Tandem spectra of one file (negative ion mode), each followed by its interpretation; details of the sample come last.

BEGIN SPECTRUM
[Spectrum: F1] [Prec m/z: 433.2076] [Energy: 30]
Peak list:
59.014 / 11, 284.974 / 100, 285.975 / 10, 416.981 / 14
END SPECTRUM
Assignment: Best ion formula, uncertain: C20H33O10-. Another ion of the same compound would help confirm this. Much of the strong signal is not assigned to this ion. The spectrum may be mixed. Eluted at 79 s.

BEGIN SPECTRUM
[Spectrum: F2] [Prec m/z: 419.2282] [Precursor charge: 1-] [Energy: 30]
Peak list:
59.014 / 100 C2H3O2-, 78.090 / 21, 97.065 / 27 C6H9O-, 358.994 / 74
END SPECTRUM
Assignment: Best ion formula, uncertain: C20H35O9-. (p = 0.70) The spectrum may be mixed. Eluted at 78 s.

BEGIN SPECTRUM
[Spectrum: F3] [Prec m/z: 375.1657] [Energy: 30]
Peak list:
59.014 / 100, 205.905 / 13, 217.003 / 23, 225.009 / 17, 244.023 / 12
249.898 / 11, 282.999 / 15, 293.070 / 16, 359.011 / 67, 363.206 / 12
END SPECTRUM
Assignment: Best ion formula, uncertain: C17H27O9-. This scan alone may not settle the call. Much of the strong signal is not assigned to this ion. The spectrum may be mixed. Eluted at 78 s.

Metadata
Sample origin: Caenorhabditis elegans
Mass spectrometer: Thermo Orbitrap ID-X Tribrid
Preparation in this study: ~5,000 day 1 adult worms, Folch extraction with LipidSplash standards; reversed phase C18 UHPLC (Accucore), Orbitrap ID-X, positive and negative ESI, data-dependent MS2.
Method: negative mode lipidomics, C18
Medium: NGM plates with OP50, 51 mM NaCl
Material: whole worms (day 1 adults)
Genotype: osm-8(dr170) mutant
Time: day 1 adult
Title: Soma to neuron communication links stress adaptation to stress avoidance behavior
